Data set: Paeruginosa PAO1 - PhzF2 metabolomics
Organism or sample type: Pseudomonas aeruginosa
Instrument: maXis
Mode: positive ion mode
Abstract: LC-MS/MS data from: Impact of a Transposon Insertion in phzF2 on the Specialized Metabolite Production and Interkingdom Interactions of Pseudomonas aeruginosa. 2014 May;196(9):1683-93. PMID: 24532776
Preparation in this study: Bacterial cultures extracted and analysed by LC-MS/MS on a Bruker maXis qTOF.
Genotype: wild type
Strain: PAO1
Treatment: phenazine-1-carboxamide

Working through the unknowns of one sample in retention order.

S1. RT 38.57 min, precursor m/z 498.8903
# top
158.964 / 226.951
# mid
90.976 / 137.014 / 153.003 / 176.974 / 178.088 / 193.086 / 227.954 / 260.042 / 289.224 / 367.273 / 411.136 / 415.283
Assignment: Likely inorganic or metal-containing ion.

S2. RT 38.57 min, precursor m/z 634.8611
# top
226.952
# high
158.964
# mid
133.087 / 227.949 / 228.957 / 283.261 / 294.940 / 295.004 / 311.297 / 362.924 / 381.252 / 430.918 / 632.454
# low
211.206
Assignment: Likely inorganic or metal-containing ion.

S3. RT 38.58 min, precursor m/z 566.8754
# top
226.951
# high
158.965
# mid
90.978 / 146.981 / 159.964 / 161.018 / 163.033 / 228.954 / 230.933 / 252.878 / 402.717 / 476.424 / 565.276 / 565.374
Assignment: Likely inorganic or metal-containing ion.

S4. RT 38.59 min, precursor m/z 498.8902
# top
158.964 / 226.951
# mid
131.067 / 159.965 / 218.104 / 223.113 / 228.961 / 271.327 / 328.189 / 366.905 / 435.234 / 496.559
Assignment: Likely inorganic or metal-containing ion.

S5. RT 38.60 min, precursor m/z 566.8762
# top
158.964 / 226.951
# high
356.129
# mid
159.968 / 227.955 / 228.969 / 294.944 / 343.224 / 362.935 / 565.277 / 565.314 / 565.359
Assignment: Likely inorganic or metal-containing ion.

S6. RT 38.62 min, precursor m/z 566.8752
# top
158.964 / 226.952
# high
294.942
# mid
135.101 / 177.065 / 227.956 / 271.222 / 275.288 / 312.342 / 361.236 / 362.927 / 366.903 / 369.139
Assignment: Likely inorganic or metal-containing ion.

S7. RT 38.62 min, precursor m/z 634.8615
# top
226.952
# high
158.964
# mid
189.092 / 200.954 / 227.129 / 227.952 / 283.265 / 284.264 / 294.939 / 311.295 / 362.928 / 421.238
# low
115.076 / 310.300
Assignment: Likely inorganic or metal-containing ion.

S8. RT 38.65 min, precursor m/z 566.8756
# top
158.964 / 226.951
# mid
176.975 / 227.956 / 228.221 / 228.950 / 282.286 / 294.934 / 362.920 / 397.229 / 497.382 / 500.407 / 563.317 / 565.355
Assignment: Likely inorganic or metal-containing ion.

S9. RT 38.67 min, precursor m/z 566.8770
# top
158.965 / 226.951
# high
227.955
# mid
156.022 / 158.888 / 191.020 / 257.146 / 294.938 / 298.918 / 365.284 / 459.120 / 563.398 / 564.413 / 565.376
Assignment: Likely inorganic or metal-containing ion.

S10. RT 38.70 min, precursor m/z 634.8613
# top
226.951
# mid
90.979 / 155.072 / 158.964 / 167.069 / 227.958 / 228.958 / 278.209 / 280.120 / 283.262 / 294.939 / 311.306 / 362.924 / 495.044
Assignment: Likely inorganic or metal-containing ion.

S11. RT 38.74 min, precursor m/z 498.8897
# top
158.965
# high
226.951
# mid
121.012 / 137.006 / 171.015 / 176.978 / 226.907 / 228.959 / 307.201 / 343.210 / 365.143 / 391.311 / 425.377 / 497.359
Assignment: Likely inorganic or metal-containing ion.

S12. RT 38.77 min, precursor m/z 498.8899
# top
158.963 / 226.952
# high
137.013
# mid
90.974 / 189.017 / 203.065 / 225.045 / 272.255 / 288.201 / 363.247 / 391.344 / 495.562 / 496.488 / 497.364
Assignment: Likely inorganic or metal-containing ion.

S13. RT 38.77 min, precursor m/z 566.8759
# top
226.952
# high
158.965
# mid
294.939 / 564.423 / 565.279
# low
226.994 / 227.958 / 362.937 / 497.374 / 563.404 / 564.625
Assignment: Likely inorganic or metal-containing ion.

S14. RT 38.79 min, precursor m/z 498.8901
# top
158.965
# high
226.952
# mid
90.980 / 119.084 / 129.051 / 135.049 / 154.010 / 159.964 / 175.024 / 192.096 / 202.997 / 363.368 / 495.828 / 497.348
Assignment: Likely inorganic or metal-containing ion.

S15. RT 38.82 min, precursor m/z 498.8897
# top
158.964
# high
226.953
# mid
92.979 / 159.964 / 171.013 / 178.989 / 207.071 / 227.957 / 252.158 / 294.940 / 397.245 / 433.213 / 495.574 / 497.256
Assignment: Likely inorganic or metal-containing ion.

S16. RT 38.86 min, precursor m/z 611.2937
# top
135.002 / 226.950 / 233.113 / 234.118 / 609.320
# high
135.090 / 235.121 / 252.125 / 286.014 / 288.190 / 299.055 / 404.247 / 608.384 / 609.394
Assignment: Likely siloxane background ion. This scan alone may not settle the call.

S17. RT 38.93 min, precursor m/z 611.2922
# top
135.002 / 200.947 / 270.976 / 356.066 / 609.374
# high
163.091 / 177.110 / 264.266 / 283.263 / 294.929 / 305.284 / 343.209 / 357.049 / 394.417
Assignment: Likely siloxane background ion. This scan alone may not settle the call.

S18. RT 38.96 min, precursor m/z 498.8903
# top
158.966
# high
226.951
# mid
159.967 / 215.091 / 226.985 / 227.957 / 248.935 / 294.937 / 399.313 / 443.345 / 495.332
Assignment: Likely inorganic or metal-containing ion.

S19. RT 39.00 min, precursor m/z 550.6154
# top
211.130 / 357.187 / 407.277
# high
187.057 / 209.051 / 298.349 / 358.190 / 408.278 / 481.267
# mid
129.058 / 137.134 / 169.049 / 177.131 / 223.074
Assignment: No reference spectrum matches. No formula scored well. By mass alone: 137.134 C10H17+.

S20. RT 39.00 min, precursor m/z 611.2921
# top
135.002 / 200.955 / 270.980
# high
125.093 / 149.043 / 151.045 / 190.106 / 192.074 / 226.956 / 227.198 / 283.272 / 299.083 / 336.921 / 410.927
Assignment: Likely siloxane background ion. This scan alone may not settle the call.

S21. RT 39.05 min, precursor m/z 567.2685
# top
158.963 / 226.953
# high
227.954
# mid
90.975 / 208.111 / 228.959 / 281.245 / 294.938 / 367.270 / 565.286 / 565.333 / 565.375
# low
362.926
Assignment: Ion formula probably C33H35N4O5+. The call may need more than this one scan.

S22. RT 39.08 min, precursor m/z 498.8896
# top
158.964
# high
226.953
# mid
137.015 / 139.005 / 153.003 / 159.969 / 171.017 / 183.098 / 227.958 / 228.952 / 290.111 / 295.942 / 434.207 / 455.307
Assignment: Likely inorganic or metal-containing ion.

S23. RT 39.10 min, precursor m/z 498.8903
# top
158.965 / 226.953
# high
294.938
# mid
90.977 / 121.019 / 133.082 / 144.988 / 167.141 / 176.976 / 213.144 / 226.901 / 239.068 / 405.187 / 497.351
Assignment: Likely inorganic or metal-containing ion.

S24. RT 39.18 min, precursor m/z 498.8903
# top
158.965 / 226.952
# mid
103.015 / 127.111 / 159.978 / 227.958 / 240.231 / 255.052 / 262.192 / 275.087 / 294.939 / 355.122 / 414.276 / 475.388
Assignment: Likely inorganic or metal-containing ion.

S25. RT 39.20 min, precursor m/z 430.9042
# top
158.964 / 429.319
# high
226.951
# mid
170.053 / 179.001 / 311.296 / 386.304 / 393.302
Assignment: Likely inorganic or metal-containing ion. This scan alone may not settle the call.

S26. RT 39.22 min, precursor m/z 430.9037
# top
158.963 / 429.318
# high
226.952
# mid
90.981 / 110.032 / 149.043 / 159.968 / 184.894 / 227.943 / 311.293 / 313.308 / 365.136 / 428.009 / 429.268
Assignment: Likely inorganic or metal-containing ion. This scan alone may not settle the call.

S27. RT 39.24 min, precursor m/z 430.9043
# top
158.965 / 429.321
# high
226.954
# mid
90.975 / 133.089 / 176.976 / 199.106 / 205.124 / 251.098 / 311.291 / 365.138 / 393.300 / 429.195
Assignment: Likely inorganic or metal-containing ion. This scan alone may not settle the call.

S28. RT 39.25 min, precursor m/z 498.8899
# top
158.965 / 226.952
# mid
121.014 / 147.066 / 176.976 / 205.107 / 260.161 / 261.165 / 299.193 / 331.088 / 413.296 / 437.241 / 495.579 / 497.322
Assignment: Likely inorganic or metal-containing ion.

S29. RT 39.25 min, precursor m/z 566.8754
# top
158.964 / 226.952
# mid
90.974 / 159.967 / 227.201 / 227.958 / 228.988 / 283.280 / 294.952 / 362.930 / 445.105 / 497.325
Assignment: Likely inorganic or metal-containing ion.
